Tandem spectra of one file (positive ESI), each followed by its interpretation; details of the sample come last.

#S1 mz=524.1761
303.0858  100 (C16H15O6+), 151.0391  20 (C8H7O3+),
304.0890  17, 123.0441  9 (C7H7O2+),
139.0391  7 (C7H7O3+), 181.0500  4 (C9H9O4+),
165.0548  4, 193.0493  3,
283.1514  3, 285.0749  3
Interpretation: Ion C24H30NO12+, likely [M+NH4]+ of C24H26O12; structure open. RT 1.4 min.

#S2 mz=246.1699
183.1018  100 (C10H15O3+ (loss of C2H9NO)), 165.0912  43 (C10H13O2+ (loss of C2H11NO2)),
151.0755  41 (C9H11O2+ (loss of C3H13NO2)), 125.0599  26 (C7H9O2+),
211.0965  25, 193.0863  25,
123.0805  20, 169.0861  18 (C9H13O3+ (loss of C3H11NO)),
109.0649  17 (C7H9O+), 95.0492  16 (C6H7O+),
81.0700  16 (C6H9+), 99.0443  15 (C5H7O2+),
246.1712  13 (C12H24NO4+ (precursor)), 188.0706  12
Interpretation: Best ion formula, uncertain: C12H24NO4+. RT 1.3 min.

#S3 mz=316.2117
316.2119  100 (C16H30NO5+ (precursor)), 216.1234  92 (C10H18NO4+),
159.0653  25 (C7H11O4+), 176.0918  24 (C7H14NO4+),
217.1267  11, 85.0649  7 (C5H9O+),
115.0390  6 (C5H7O3+), 102.0914  6 (C5H12NO+),
99.0441  4 (C5H7O2+), 87.0442  4 (C4H7O2+),
84.0809  4 (C5H10N+), 123.1169  4 (C9H15+),
149.0598  4
Interpretation: Tentatively COC(=O)CCC(=O)OCCN1C(C)(C)CC(O)CC1(C)C (C16H29NO5, [M+H]+). RT 1.4 min.
Structure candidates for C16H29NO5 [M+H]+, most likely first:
COC(=O)CCC(=O)OCCN1C(C)(C)CC(O)CC1(C)C, p=0.65
C=C(CC(=O)OC)OOCCN1C(C)(C)CC(O)CC1(C)C, p=0.06
COC(=O)CCC(=O)OCCN1C(C)(C)CCC(O)C1(C)C, p=0.03
something else, p=0.26

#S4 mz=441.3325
102.0915  100 (C5H12NO+), 441.3328  44 (C24H45N2O5+ (precursor)),
140.0684  40, 167.0705  16 (C9H11O3+),
137.0600  12 (C8H9O2+), 140.1435  11 (C9H18N+),
58.0656  10 (C3H8N+), 123.1169  8 (C9H15+),
127.0394  7 (C6H7O3+), 84.0810  5 (C5H10N+),
258.1704  4 (C13H24NO4+), 81.0703  4,
128.1069  4, 103.0949  4
Interpretation: Ion C24H45N2O5+, likely [M+H]+ of C24H44N2O5; structure open. A better scan would help confirm this. RT 1.5 min.
Structure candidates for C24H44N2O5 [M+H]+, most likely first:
CC1(C)CC(OC(=O)CCC(=O)OC2CC(C)(C)N(CCO)C(C)(C)C2)CC(C)(C)N1 (in silico), p=0.13
something else, p=0.87

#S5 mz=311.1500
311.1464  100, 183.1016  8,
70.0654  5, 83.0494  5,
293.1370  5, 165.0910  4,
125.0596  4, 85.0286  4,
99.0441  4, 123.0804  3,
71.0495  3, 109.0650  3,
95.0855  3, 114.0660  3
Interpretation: Neutral losses: C6H10O4 to 165.0910. Small ions: 114.0660 C4H8N3O+, 95.0855 C7H11+, 85.0286 C4H5O2+, 71.0495 C4H7O+, 70.0654 C4H8N+. Commonly read as 70.0654 (proline immonium), though other structures fit. Formula candidates: C17H19N4O2+ (score 0.36, explains 91%). RT 1.4 min.

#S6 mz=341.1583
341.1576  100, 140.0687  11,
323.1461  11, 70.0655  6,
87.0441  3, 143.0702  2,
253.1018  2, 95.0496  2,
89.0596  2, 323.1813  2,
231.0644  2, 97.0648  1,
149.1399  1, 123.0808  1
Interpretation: Small ions: 149.1399 C5H17N4O+, 95.0496 C6H7O+, 89.0596 C4H9O2+, 87.0441 C4H7O2+, 70.0655 C4H8N+. Commonly read as 89.0596 (polyethylene glycol unit), 70.0655 (proline immonium), though other structures fit. RT 1.3 min.

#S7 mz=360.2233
87.0442  100 (C4H7O2+), 131.0705  23 (C6H11O3+),
181.0498  12 (C9H9O4+), 89.0598  10 (C4H9O2+),
219.1232  9, 113.0598  7 (C6H9O2+),
175.0968  5 (C8H15O4+), 88.0475  4,
307.1754  4, 133.0861  3,
95.0493  3, 73.0287  3,
73.0651  3
Interpretation: Best ion formula, uncertain: C14H34NO9+. RT 1.5 min.

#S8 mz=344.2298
163.0757  100 (C10H11O2+), 105.0336  84 (C7H5O+),
87.0442  83 (C4H7O2+), 175.0967  31 (C8H15O4+),
140.0686  16, 164.0792  14,
137.0598  13 (C8H9O2+), 123.0441  12 (C7H7O2+),
185.0809  8 (C9H13O4+), 95.0492  8 (C6H7O+),
139.0390  8 (C7H7O3+), 89.0597  8 (C4H9O2+),
170.0577  7, 263.1484  7 (C12H23O6+ (loss of C2H11NO2))
Interpretation: Tentatively heptaethylene glycol, OCCOCCOCCOCCOCCOCCOCCO (C14H30O8, [M+NH4]+). RT 1.3 min.
Structure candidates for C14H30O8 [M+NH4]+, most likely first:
heptaethylene glycol, OCCOCCOCCOCCOCCOCCOCCO, p=0.70
something else, p=0.30

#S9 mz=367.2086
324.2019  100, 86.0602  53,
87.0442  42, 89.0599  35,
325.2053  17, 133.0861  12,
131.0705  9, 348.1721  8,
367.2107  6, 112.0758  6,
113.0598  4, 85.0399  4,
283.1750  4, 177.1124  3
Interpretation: Neutral losses: HNCO to 324.2019. Small ions: 89.0599 C4H9O2+, 87.0442 C4H7O2+, 86.0602 C4H8NO+. Commonly read as 89.0599 (polyethylene glycol unit), though other structures fit. RT 1.5 min.

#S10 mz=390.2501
102.0915  100 (C5H12NO+), 137.0600  78 (C8H9O2+),
175.0756  65 (C11H11O2+), 133.0650  49 (C9H9O+),
107.0493  47 (C7H7O+), 149.0237  43 (C8H5O3+),
390.2501  36 (C19H36NO7+ (precursor)), 193.0861  36 (C11H13O3+),
149.0599  31 (C9H9O2+), 273.1121  18,
147.0807  16 (C10H11O+), 123.1170  14 (C9H15+),
161.0601  14 (C10H9O2+), 193.0498  13 (C10H9O4+)
Interpretation: Ion C19H36NO7+, likely [M+H]+ of C19H35NO7; structure open. A better scan would help confirm this. RT 1.6 min.
Structure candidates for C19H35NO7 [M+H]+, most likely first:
CC1(C)CC(OC(=O)CCC(=O)OCCOCCO)CC(C)(C)N1CCO (in silico), p=0.12
something else, p=0.88

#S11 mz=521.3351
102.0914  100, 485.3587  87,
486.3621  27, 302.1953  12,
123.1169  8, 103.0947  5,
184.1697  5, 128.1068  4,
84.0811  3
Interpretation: Neutral losses: HCl to 485.3587. Small ions: 123.1169 C9H15+. RT 1.5 min.

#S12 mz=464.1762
127.0391  100 (C6H7O3+), 103.0391  80 (C4H7O3+),
145.0497  66 (C6H9O4+), 85.0286  59 (C4H5O2+),
163.0603  25 (C6H11O5+), 97.0286  22 (C5H5O2+),
249.0759  21 (C13H13O5+), 207.0654  19 (C11H11O4+),
109.0286  17 (C6H5O2+), 231.0656  17 (C13H11O4+),
99.0442  15 (C5H7O2+), 247.0812  11 (C10H15O7+),
169.0496  8 (C8H9O4+), 187.0603  7 (C8H11O5+)
Interpretation: Tentatively COc1cc(OC2OC(COC(=O)CC(C)(O)CC(=O)O)C(O)C(O)C2O)ccc1O or a related isomer (C19H26O12, [M+NH4]+). RT 1.6 min.
Structure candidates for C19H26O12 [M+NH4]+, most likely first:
COc1cc(OC2OC(COC(=O)CC(C)(O)CC(=O)O)C(O)C(O)C2O)ccc1O, p=0.28
something else, p=0.72

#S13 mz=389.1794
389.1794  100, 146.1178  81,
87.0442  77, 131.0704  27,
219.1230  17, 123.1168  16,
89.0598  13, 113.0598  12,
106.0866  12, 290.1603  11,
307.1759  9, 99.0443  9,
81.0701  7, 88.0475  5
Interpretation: Small ions: 123.1168 C9H15+, 106.0866 C4H12NO2+, 89.0598 C4H9O2+, 87.0442 C4H7O2+, 81.0701 C6H9+. Commonly read as 89.0598 (polyethylene glycol unit), though other structures fit. RT 1.5 min.

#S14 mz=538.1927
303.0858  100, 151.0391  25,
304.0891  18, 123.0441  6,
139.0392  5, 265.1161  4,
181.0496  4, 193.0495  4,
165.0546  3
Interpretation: Formula candidates: C25H32NO12+ (score 0.37, explains 92%). RT 1.4 min.

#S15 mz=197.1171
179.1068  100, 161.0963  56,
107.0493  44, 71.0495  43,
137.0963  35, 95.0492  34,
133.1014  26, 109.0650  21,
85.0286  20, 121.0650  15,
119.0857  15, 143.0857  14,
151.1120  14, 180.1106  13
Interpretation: Neutral losses: H2O to 179.1068, 2 H2O to 161.0963, C2H4O2 to 137.0963, CH2O2 + H2O to 133.1014. Small ions: 133.1014 C10H13+, 119.0857 C9H11+, 85.0286 C4H5O2+, 71.0495 C4H7O+. RT 1.5 min.

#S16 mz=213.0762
155.0705  100 (C8H11O3+ (loss of C2H2O2)), 163.0392  71 (C9H7O3+ (loss of CH6O2)),
140.0469  69 (C7H8O3+•), 167.0705  63 (C9H11O3+ (loss of CH2O2)),
107.0492  60 (C7H7O+), 195.1017  34,
135.0805  32, 153.0912  27,
177.0912  21, 135.0442  19 (C8H7O2+ (loss of C2H6O3)),
107.0856  19 (C8H11+), 95.0492  18 (C6H7O+),
149.0964  18, 109.0649  17 (C7H9O+)
Interpretation: Tentatively Danielone, COc1cc(C(=O)CO)cc(OC)c1O (C10H12O5, [M+H]+). RT 1.6 min.
Structure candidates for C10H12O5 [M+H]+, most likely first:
Danielone, COc1cc(C(=O)CO)cc(OC)c1O, p=0.66
something else, p=0.34

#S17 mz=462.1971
129.0547  100 (C6H9O3+), 133.0649  96 (C9H9O+),
167.0705  43 (C9H11O3+), 235.0966  29 (C13H15O4+),
99.0441  28 (C5H7O2+), 205.0862  27 (C12H13O3+),
265.1069  27 (C14H17O5+), 81.0337  26 (C5H5O+),
69.0338  22 (C4H5O+), 139.0390  16 (C7H7O3+),
247.0968  11 (C14H15O4+), 173.0600  11 (C11H9O2+),
85.0285  10 (C4H5O2+), 187.0761  9 (C12H11O2+)
Interpretation: Ion C20H32NO11+, likely [M+NH4]+ of C20H28O11; structure open. RT 1.4 min.

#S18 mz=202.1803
140.1072  100 (C8H14NO+ (loss of C3H10O)), 62.0605  60 (C2H8NO+),
95.0856  45 (C7H11+), 158.1178  26 (C8H16NO2+ (loss of C3H8)),
123.0806  23, 97.1013  22 (C7H13+),
202.1804  21 (C11H24NO2+ (precursor)), 123.1169  13 (C9H15+ (loss of C2H9NO2)),
141.1106  12, 81.0701  9 (C6H9+),
56.0500  8 (C3H6N+), 57.0704  7 (C4H9+),
55.0548  7 (C4H7+), 122.0966  5 (C8H12N+ (loss of C3H12O2))
Interpretation: Ion C11H24NO2+, likely [M+H]+ of C11H23NO2; structure open. RT 1.5 min.

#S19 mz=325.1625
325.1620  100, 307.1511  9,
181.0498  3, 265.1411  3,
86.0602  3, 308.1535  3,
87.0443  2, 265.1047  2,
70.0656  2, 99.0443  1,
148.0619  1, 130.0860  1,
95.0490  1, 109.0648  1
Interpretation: Neutral losses: H2O to 307.1511, C2H4O2 to 265.1411. Small ions: 87.0443 C4H7O2+, 86.0602 C4H8NO+, 70.0656 C4H8N+. Commonly read as 70.0656 (proline immonium), though other structures fit. RT 1.6 min.

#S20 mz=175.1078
101.0347  100 (C3H5N2O2+ (loss of C4H10O)), 175.1079  24 (C7H15N2O3+ (precursor)),
129.0659  19 (C5H9N2O2+ (loss of C2H6O)), 73.0399  9 (C2H5N2O+),
58.0293  6 (C2H4NO+), 104.0707  6 (C4H10NO2+ (loss of C3H5NO)),
101.0710  4 (C4H9N2O+ (loss of C3H6O2)), 87.0441  4,
59.0496  4, 97.0649  3,
102.0379  3
Interpretation: Ion C7H15N2O3+, likely [M+H]+ of C7H14N2O3; structure open. RT 1.4 min.
Structure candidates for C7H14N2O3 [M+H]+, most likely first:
4,5-diethoxyimidazolidin-2-one, CCOC1NC(=O)NC1OCC, p=0.34
something else, p=0.66

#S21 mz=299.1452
299.1459  100 (C13H24NaO6+ (precursor)), 281.1358  11 (C13H22NaO5+ (loss of H2O)),
87.0442  7 (C4H7O2+), 251.1255  7 (C12H20NaO4+ (loss of CH4O2)),
225.1096  5 (C10H18NaO4+ (loss of C3H6O2)), 241.1050  3 (C10H18NaO5+ (loss of C3H6O)),
197.0788  3 (C8H14NaO4+), 100.0758  2,
282.1400  2, 167.0687  2 (C7H12NaO3+),
99.0442  2 (C5H7O2+), 95.0491  2 (C6H7O+),
183.1016  1 (C10H15O3+), 109.0649  1 (C7H9O+)
Interpretation: Best ion formula, uncertain: C13H24NaO6+. A better scan would help confirm this. RT 1.4 min.

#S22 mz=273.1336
179.0703  100 (C10H11O3+ (loss of C3H10O3)), 151.0391  67,
74.0967  63, 237.1120  60 (C13H17O4+ (loss of 2 H2O)),
137.0598  51 (C8H9O2+), 221.0815  51 (C12H13O4+ (loss of CH8O2)),
195.1019  48 (C11H15O3+ (loss of C2H6O3)), 99.0440  44 (C5H7O2+),
107.0492  44 (C7H7O+), 273.1306  39 (C13H21O6+ (precursor)),
239.0916  39 (C12H15O5+ (loss of CH6O)), 219.1016  39 (C13H15O3+ (loss of 3 H2O)),
111.0442  36 (C6H7O2+), 101.0598  35 (C5H9O2+)
Interpretation: Ion C13H21O6+, likely [M+H]+ of C13H20O6; structure open. RT 1.4 min.

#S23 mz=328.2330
89.0599  100 (C4H9O2+), 283.1751  88 (C12H27O7+ (loss of C2H7N)),
133.0861  72 (C6H13O3+), 177.1124  24 (C8H17O4+),
284.1784  12, 328.2332  5 (C14H34NO7+ (precursor)),
195.1234  5 (C8H19O5+), 239.1495  4 (C10H23O6+ (loss of C4H11NO)),
90.0632  4, 134.0895  4,
103.0391  3
Interpretation: Tentatively CCOCCOCCOCCOCCOCCOCCO (C14H30O7, [M+NH4]+). Likely class: Organooxygen compounds. RT 1.5 min.
Structure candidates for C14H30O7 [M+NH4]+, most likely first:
CCOCCOCCOCCOCCOCCOCCO, p=0.62
something else, p=0.38

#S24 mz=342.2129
181.0498  100 (C9H9O4+), 87.0442  46 (C4H7O2+),
163.0756  43 (C10H11O2+), 127.0391  27 (C6H7O3+),
105.0336  27 (C7H5O+), 103.0392  23 (C4H7O3+),
89.0598  22 (C4H9O2+), 99.0442  20 (C5H7O2+),
297.1541  17 (C12H25O8+ (loss of C2H7N)), 131.0705  14 (C6H11O3+),
109.0285  12 (C6H5O2+), 69.0339  11 (C4H5O+),
140.0685  11, 133.0862  10 (C6H13O3+)
Interpretation: Best ion formula, uncertain: C14H32NO8+. RT 1.5 min.

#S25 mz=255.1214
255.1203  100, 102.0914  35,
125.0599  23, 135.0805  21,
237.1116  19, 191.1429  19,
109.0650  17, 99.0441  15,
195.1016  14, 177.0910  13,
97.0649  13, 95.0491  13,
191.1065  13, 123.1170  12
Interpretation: Neutral losses: H2O to 237.1116, C2H4O2 to 195.1016, CH2O2 + H2O to 191.1065. Small ions: 123.1170 C9H15+. RT 1.4 min.

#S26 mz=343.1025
181.0497  100 (C9H9O4+), 163.0756  11 (C10H11O2+),
182.0531  10, 105.0336  8 (C7H5O+),
81.0337  7 (C5H5O+), 87.0442  7 (C4H7O2+),
325.0915  6 (C15H17O8+ (loss of H2O)), 140.0469  6,
155.0706  6 (C8H11O3+), 183.1016  5 (C10H15O3+),
85.0285  5 (C4H5O2+), 109.0285  4 (C6H5O2+),
199.0599  3, 69.0339  3
Interpretation: Tentatively COc1cc(C(=O)OCC2OC(O)C(O)C(O)C2O)cc(OC)c1O or a related isomer (C15H20O10, [M+H-H2O]+). Likely class: Tannins. RT 1.5 min.
Structure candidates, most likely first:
COc1cc(C(=O)OCC2OC(O)C(O)C(O)C2O)cc(OC)c1O as [M+H-H2O]+, p=0.55
Benzoic acid + 1O, 2MeO, O-Hex, COc1cc(C(=O)OC2OC(CO)C(O)C(O)C2O)cc(OC)c1O as [M+H-H2O]+, p=0.09
COc1cc2cc(OC)c1OC1OC(COC2=O)C(O)C(O)C1O as [M+H]+, p=0.03
something else, p=0.33

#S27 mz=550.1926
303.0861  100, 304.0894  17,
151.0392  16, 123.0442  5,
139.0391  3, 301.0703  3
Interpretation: Formula candidates: C26H32NO12+ (score 0.49, explains 97%). RT 1.5 min.

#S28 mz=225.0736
225.0739  100 (C9H14NaO5+ (precursor)), 179.0341  26,
99.0442  23 (C5H7O2+), 149.0964  23,
123.0806  19, 119.0857  15,
147.0807  14, 121.1013  13,
161.0964  12, 207.1375  12,
107.0856  11 (C8H11+), 165.0912  11,
95.0492  10 (C6H7O+), 207.1017  10
Interpretation: Ion C9H14NaO5+, likely [M+Na]+ of C9H14O5; structure open. A better scan would help confirm this. RT 1.5 min.

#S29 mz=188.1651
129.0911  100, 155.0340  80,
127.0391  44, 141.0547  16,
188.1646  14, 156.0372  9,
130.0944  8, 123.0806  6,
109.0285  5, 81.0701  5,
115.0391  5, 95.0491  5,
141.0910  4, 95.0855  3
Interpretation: Ion C10H22NO2+, likely [M]+ of C10H22NO2; structure open. Much of the strong signal is not assigned to this ion. RT 1.4 min.

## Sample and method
Species: Homo sapiens
Instrument: Q Exactive
Study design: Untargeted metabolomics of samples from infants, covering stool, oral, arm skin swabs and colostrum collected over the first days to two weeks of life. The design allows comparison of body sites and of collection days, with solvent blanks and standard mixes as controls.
Sample metadata: extract: ethanol-water (9:1); time: day 1; method: C18 reverse phase, positive ESI, Q Exactive; material: oral cavity swab
